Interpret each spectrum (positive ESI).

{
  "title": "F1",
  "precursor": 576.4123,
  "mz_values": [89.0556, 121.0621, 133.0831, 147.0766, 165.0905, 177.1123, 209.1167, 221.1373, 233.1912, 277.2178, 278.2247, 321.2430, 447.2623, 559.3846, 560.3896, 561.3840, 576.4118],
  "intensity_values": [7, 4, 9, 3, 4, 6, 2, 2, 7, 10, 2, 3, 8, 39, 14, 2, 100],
  "ann": ["", "", "", "", "C10H13O2+", "C8H17O4+", "C12H17O3+", "C10H21O5+", "C16H25O+", "C18H29O2+", "", "", "", "C30H55O9+", "", "", "C30H58NO9+ precursor"]
}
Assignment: [M+NH4]+ of C30H54O9, probably Anapoe-X-114, CC(C)(C)CC(C)(C)c1ccc(OCCOCCOCCOCCOCCOCCOCCOCCO)cc1. (p = 0.75). Eluted at 11.0 min.
Ranked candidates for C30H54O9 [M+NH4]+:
  Anapoe-X-114, CC(C)(C)CC(C)(C)c1ccc(OCCOCCOCCOCCOCCOCCOCCOCCO)cc1 75%
  CCCCCCCCc1ccc(OCCOCCOCCOCCOCCOCCOCCOCCO)cc1 4%
  other 21%

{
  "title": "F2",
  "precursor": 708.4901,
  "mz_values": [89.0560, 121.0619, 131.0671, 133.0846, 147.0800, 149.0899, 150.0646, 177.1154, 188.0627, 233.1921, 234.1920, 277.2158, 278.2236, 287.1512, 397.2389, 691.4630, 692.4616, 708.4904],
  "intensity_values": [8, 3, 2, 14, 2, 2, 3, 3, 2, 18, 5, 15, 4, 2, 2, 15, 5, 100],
  "ann": ["", "", "", "C6H13O3+", "C10H11O+", "", "", "", "", "", "", "C18H29O2+", "", "", "C18H37O9+", "C36H67O12+", "C35H66NO12+", "C36H70NO12+ precursor"]
}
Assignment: The ion is C36H70NO12+. (p = 0.98). Eluted at 11.0 min.

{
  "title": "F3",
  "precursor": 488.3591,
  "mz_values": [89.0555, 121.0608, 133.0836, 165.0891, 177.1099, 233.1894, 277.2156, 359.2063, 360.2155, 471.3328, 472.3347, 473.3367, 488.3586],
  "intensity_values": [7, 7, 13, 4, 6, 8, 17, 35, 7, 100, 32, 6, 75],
  "ann": ["", "", "", "C10H13O2+", "", "C16H25O+", "", "C18H31O7+", "", "C26H47O7+", "", "", "C26H50NO7+ precursor"]
}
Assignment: [M+NH4]+ of C26H46O7, probably CC(C)(C)CC(C)(C)c1ccc(OCCOCCOCCOCCOCCOCCO)cc1. (p = 0.76). Eluted at 11.0 min.
Ranked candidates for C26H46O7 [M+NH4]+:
  CC(C)(C)CC(C)(C)c1ccc(OCCOCCOCCOCCOCCOCCO)cc1 76%
  other 24%

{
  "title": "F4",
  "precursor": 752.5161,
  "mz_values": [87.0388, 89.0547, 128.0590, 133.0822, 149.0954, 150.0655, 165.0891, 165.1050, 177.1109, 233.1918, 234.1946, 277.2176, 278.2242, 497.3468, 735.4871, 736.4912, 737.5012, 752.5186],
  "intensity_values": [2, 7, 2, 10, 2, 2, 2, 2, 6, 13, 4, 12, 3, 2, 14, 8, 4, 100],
  "ann": ["", "", "", "", "C10H13O+", "", "C10H13O2+", "", "C8H17O4+", "", "", "C18H29O2+", "", "", "C38H71O13+", "", "", "C38H74NO13+ precursor"]
}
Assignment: Ion C38H74NO13+, likely [M+NH4]+ of C38H70O13; structure open. (p = 0.85). Eluted at 11.0 min.
Ranked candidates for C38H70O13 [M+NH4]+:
  CC(C)(C)CC(C)(C)c1ccc(OCCOCCOCCOCCOCCOCCOCCOCCOCCOCCOCCOCCO)cc1 51%
  CCCCCCCCc1ccc(OCCOCCOCCOCCOCCOCCOCCOCCOCCOCCOCCOCCO)cc1 15%
  other 34%

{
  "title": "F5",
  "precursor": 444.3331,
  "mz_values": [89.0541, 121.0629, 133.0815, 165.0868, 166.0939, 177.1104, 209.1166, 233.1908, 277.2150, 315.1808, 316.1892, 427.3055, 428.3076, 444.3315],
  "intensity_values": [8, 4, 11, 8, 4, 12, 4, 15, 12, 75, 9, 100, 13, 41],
  "ann": ["", "C8H9O+", "", "", "", "", "C12H17O3+", "C16H25O+", "", "C16H27O6+", "", "C24H43O6+", "", "C24H46NO6+ precursor"]
}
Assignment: [M+NH4]+ of C24H42O6, probably CC(C)(C)CC(C)(C)c1ccc(OCCOCCOCCOCCOCCO)cc1. (p = 0.73). Eluted at 11.0 min.
Ranked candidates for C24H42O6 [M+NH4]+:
  CC(C)(C)CC(C)(C)c1ccc(OCCOCCOCCOCCOCCO)cc1 73%
  CCCCCC(C)(C)c1ccc(OCCOCCOCCOCCOCCO)cc1 5%
  other 22%

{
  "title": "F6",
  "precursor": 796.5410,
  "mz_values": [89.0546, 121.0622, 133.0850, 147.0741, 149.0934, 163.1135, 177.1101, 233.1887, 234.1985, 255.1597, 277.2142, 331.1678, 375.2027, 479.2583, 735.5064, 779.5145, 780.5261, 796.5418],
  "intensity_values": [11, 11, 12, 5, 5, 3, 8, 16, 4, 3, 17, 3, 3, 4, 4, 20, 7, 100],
  "ann": ["", "", "C6H13O3+", "", "", "", "C8H17O4+", "C16H25O+", "", "C14H23O4+", "C18H29O2+", "C23H23O2+", "", "", "", "C40H75O14+", "", "C40H78NO14+ precursor"]
}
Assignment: Ion formula probably C40H78NO14+. A better scan would help confirm this. (p = 0.81). Eluted at 11.0 min.
Ranked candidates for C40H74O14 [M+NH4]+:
  Triton X-100.13, CC(C)(C)CC(C)(C)c1ccc(OCCOCCOCCOCCOCCOCCOCCOCCOCCOCCOCCOCCOCCO)cc1 11%
  CCCCCCCCc1ccc(OCCOCCOCCOCCOCCOCCOCCOCCOCCOCCOCCOCCOCCO)cc1 8%
  other 81%

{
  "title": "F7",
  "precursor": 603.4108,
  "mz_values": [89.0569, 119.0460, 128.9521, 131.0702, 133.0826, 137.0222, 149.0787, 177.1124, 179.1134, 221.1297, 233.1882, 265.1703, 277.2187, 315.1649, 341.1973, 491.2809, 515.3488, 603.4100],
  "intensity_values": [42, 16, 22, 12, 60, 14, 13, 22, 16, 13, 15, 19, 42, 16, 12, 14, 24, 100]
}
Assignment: Ion formula probably C32H59O10+. A better scan would help confirm this. Eluted at 11.0 min.

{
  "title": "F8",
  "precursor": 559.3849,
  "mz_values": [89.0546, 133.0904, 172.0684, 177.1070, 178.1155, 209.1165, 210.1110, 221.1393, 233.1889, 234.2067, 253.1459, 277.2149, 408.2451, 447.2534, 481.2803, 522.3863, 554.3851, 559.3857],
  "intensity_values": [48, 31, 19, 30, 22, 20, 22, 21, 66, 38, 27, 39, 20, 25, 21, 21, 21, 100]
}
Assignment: Ion formula probably C30H55O9+. A better scan would help confirm this. Eluted at 11.1 min.

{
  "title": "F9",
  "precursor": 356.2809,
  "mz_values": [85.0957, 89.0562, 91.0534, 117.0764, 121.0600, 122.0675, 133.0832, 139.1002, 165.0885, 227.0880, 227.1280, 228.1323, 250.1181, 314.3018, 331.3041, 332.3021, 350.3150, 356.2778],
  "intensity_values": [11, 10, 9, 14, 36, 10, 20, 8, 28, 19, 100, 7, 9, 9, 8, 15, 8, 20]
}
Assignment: Ion formula probably C20H38NO4+. Some main peaks are unassigned, so the spectrum may be mixed. Eluted at 11.1 min.

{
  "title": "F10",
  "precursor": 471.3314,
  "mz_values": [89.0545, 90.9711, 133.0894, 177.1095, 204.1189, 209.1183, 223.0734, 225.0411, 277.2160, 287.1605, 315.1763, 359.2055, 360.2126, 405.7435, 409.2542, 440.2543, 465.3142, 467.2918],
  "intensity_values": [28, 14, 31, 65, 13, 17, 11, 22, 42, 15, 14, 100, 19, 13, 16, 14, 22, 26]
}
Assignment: Ion formula probably C26H47O7+. A better scan would help confirm this. Eluted at 11.2 min.

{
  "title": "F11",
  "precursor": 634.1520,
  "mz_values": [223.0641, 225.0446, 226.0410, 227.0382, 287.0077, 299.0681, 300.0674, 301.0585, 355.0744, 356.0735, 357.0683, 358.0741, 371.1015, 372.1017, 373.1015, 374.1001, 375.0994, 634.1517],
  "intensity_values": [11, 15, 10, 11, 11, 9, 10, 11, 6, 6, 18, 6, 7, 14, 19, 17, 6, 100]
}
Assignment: Tentative formulas, best first: C25H33NO16P+ 0.08. Eluted at 11.3 min.

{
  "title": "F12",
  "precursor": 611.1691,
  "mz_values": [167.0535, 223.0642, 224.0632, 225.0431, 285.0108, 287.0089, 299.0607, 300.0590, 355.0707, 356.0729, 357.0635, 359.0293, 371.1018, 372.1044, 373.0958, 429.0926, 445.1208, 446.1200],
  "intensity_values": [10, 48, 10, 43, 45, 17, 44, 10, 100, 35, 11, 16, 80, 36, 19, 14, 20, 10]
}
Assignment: Reads as siloxane background ion. (p = 0.95). Eluted at 11.3 min.

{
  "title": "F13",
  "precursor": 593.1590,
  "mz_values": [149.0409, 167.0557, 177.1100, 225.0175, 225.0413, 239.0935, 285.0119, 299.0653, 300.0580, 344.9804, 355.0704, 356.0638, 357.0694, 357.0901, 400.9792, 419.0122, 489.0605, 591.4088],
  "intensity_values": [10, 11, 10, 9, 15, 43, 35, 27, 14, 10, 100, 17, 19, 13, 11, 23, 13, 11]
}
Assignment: Reads as siloxane background ion. A better scan would help confirm this. (p = 0.93). Eluted at 11.3 min.

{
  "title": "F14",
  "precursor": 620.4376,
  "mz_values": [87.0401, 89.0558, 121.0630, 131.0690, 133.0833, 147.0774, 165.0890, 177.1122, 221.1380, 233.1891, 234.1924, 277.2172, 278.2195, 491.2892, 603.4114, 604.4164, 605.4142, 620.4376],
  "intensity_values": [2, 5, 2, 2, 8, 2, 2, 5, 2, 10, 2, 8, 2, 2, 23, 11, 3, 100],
  "ann": ["", "", "C8H9O+", "C6H11O3+", "", "", "C10H13O2+", "C8H17O4+", "C10H21O5+", "C16H25O+", "", "C18H29O2+", "", "", "C32H59O10+", "", "", "C32H62NO10+ precursor"]
}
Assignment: Tentatively Igepal CA, CC(C)(C)CC(C)(C)c1ccc(OCCOCCOCCOCCOCCOCCOCCOCCOCCO)cc1 (C32H58O10, [M+NH4]+). (p = 0.59). Eluted at 11.3 min.
Ranked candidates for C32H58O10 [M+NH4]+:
  Igepal CA, CC(C)(C)CC(C)(C)c1ccc(OCCOCCOCCOCCOCCOCCOCCOCCOCCO)cc1 59%
  CCCCCCCCc1ccc(OCCOCCOCCOCCOCCOCCOCCOCCOCCO)cc1 13%
  other 28%

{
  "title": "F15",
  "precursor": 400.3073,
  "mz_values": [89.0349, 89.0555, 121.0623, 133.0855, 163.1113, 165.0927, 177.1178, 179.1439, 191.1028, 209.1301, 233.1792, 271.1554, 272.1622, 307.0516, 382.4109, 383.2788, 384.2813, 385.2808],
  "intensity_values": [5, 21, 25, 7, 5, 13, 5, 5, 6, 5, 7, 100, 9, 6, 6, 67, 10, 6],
  "ann": ["", "", "", "", "C11H15O+", "", "", "C12H19O+", "", "C16H17+", "", "C14H23O5+", "", "", "", "C22H39O5+", "", ""]
}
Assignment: Tentatively Triton X-45(n=4), CC(C)(C)CC(C)(C)c1ccc(OCCOCCOCCOCCO)cc1 (C22H38O5, [M+NH4]+). A better scan would help confirm this. (p = 0.52). Eluted at 11.3 min.
Ranked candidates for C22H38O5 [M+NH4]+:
  Triton X-45(n=4), CC(C)(C)CC(C)(C)c1ccc(OCCOCCOCCOCCO)cc1 52%
  other 48%

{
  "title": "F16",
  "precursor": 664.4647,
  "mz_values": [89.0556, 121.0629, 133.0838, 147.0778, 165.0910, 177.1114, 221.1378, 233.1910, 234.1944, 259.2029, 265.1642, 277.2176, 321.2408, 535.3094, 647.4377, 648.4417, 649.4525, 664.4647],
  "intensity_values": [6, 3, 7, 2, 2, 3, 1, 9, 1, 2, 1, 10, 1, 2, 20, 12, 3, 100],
  "ann": ["", "C8H9O+", "", "", "C10H13O2+", "C8H17O4+", "C10H21O5+", "C16H25O+", "", "C18H27O+", "C12H25O6+", "C18H29O2+", "C20H33O3+", "C26H47O11+", "C34H63O11+", "", "", "C34H66NO11+ precursor"]
}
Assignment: Tentatively Oxtoxynol-10, CC(C)(C)CC(C)(C)c1ccc(OCCOCCOCCOCCOCCOCCOCCOCCOCCOCCO)cc1 (C34H62O11, [M+NH4]+). (p = 0.60). Eluted at 11.4 min.
Ranked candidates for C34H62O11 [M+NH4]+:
  Oxtoxynol-10, CC(C)(C)CC(C)(C)c1ccc(OCCOCCOCCOCCOCCOCCOCCOCCOCCOCCO)cc1 60%
  CCCCCCCCc1ccc(OCCOCCOCCOCCOCCOCCOCCOCCOCCOCCO)cc1 10%
  CCCCCC(C)(C)c1ccc(OCCOCCOCCOCCOCCOCCOCCOCCOCCOCCO)cc1 4%
  other 26%

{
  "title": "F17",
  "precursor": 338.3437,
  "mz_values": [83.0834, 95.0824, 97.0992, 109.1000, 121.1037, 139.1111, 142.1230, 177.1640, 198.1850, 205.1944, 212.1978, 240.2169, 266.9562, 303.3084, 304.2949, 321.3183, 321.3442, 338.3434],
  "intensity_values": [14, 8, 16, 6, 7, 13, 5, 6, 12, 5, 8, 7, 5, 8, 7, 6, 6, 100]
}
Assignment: Ion formula probably C22H44NO+. Eluted at 11.4 min.

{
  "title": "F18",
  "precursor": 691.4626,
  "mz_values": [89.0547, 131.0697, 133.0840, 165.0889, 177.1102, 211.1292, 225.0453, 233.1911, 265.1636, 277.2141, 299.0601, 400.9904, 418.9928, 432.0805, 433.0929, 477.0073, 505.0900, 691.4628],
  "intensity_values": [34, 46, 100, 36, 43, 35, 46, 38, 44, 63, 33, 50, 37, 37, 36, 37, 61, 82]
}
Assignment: Ion formula probably C36H67O12+. A better scan would help confirm this. Some main peaks are unassigned, so the spectrum may be mixed. Eluted at 11.4 min.

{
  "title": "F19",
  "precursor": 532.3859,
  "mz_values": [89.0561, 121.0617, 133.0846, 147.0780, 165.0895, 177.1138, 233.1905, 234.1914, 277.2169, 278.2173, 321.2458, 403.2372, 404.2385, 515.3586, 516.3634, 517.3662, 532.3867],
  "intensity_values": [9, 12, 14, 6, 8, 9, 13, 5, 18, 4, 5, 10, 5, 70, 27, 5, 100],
  "ann": ["", "", "", "", "C10H13O2+", "", "C16H25O+", "", "C18H29O2+", "", "", "", "", "C28H51O8+", "", "", "C28H54NO8+ precursor"]
}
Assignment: [M+NH4]+ of C28H50O8, probably CC(C)(C)CC(C)(C)c1ccc(OCCOCCOCCOCCOCCOCCOCCO)cc1. Likely class: Benzene and substituted derivatives. (p = 0.76). Eluted at 11.5 min.
Ranked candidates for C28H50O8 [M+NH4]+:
  CC(C)(C)CC(C)(C)c1ccc(OCCOCCOCCOCCOCCOCCOCCO)cc1 76%
  CCCCCC(C)(C)c1ccc(OCCOCCOCCOCCOCCOCCOCCO)cc1 4%
  other 20%

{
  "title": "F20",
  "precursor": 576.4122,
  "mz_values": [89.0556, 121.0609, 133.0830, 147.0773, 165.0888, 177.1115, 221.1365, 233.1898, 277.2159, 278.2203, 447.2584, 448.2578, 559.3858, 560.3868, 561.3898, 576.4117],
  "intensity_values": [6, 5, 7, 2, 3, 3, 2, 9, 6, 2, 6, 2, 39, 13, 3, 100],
  "ann": ["", "", "", "", "C10H13O2+", "C8H17O4+", "C10H21O5+", "C16H25O+", "C18H29O2+", "", "C22H39O9+", "", "C30H55O9+", "", "", "C30H58NO9+ precursor"]
}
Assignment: [M+NH4]+ of C30H54O9, probably Anapoe-X-114, CC(C)(C)CC(C)(C)c1ccc(OCCOCCOCCOCCOCCOCCOCCOCCO)cc1. (p = 0.75). Eluted at 11.5 min.
Ranked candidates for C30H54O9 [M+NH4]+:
  Anapoe-X-114, CC(C)(C)CC(C)(C)c1ccc(OCCOCCOCCOCCOCCOCCOCCOCCO)cc1 75%
  CCCCCCCCc1ccc(OCCOCCOCCOCCOCCOCCOCCOCCO)cc1 4%
  other 21%

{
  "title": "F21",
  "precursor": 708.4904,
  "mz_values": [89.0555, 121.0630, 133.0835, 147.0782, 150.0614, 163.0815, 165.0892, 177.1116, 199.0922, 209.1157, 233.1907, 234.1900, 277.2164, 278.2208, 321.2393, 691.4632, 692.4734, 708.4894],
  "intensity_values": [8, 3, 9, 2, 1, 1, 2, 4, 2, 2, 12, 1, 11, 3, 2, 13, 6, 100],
  "ann": ["", "C8H9O+", "", "", "", "", "C10H13O2+", "C8H17O4+", "", "C12H17O3+", "C16H25O+", "", "C18H29O2+", "", "C20H33O3+", "C36H67O12+", "", "C36H70NO12+ precursor"]
}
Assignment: Tentatively Octoxynol-11, CC(C)(C)CC(C)(C)c1ccc(OCCOCCOCCOCCOCCOCCOCCOCCOCCOCCOCCO)cc1 (C36H66O12, [M+NH4]+). (p = 0.50). Eluted at 11.5 min.
Ranked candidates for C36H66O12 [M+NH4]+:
  Octoxynol-11, CC(C)(C)CC(C)(C)c1ccc(OCCOCCOCCOCCOCCOCCOCCOCCOCCOCCOCCO)cc1 50%
  CCCCCCCCc1ccc(OCCOCCOCCOCCOCCOCCOCCOCCOCCOCCOCCO)cc1 11%
  other 39%

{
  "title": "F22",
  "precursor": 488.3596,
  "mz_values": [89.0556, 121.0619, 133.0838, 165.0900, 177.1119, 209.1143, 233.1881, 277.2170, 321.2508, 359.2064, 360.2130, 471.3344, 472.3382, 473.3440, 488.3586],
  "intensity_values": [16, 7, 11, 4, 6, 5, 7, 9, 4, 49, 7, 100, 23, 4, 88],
  "ann": ["", "", "", "C10H13O2+", "", "", "C16H25O+", "", "", "C18H31O7+", "", "C26H47O7+", "", "", "C26H50NO7+ precursor"]
}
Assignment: [M+NH4]+ of C26H46O7, probably CC(C)(C)CC(C)(C)c1ccc(OCCOCCOCCOCCOCCOCCO)cc1. (p = 0.76). Eluted at 11.5 min.
Ranked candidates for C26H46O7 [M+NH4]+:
  CC(C)(C)CC(C)(C)c1ccc(OCCOCCOCCOCCOCCOCCO)cc1 76%
  other 24%

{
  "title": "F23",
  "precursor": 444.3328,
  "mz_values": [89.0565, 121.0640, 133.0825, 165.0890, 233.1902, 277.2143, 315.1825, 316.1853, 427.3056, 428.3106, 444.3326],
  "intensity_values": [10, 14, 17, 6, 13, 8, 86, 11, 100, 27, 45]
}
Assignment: The ion is C24H46NO6+. A better scan would help confirm this. Eluted at 11.5 min.

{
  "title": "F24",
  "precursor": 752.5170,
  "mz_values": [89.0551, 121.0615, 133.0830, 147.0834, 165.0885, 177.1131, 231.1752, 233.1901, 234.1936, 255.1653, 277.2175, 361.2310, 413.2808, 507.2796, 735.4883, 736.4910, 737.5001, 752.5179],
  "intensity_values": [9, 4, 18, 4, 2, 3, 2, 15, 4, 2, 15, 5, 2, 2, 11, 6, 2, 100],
  "ann": ["", "", "", "", "", "C8H17O4+", "C16H23O+", "C16H25O+", "", "", "C18H29O2+", "", "C30H37O+", "C24H43O11+", "C38H71O13+", "", "", "C38H74NO13+ precursor"]
}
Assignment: Ion C38H74NO13+, likely [M+NH4]+ of C38H70O13; structure open. A better scan would help confirm this. (p = 0.92). Eluted at 11.6 min.
Ranked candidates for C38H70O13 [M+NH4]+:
  CC(C)(C)CC(C)(C)c1ccc(OCCOCCOCCOCCOCCOCCOCCOCCOCCOCCOCCOCCO)cc1 25%
  CCCCCCCCc1ccc(OCCOCCOCCOCCOCCOCCOCCOCCOCCOCCOCCOCCO)cc1 15%
  other 60%

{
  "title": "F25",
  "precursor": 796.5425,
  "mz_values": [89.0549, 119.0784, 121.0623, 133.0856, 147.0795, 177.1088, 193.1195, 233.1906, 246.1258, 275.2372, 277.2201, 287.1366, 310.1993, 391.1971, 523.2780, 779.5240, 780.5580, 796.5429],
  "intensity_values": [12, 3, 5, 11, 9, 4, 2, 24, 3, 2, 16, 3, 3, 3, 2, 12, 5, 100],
  "ann": ["", "", "", "C6H13O3+", "C10H11O+", "", "", "C16H25O+", "C18H16N+", "C19H31O+", "", "", "C17H28NO4+", "C18H31O9+", "C24H43O12+", "", "", "C40H78NO14+ precursor"]
}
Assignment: [M+NH4]+ of C40H74O14; a weak lead is Triton X-100.13, CC(C)(C)CC(C)(C)c1ccc(OCCOCCOCCOCCOCCOCCOCCOCCOCCOCCOCCOCCOCCO)cc1 or something close to it. A better scan would help confirm this. (p = 0.51). Eluted at 11.6 min.
Ranked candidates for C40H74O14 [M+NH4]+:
  Triton X-100.13, CC(C)(C)CC(C)(C)c1ccc(OCCOCCOCCOCCOCCOCCOCCOCCOCCOCCOCCOCCOCCO)cc1 30%
  CCCCCCCCc1ccc(OCCOCCOCCOCCOCCOCCOCCOCCOCCOCCOCCOCCOCCO)cc1 12%
  other 58%

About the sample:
Species: Citrus sinensis
MS platform: maXis 4G
Study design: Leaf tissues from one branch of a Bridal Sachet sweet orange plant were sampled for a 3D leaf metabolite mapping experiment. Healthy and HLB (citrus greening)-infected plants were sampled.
Material: leaf
Extract: ethanol (100%)
Data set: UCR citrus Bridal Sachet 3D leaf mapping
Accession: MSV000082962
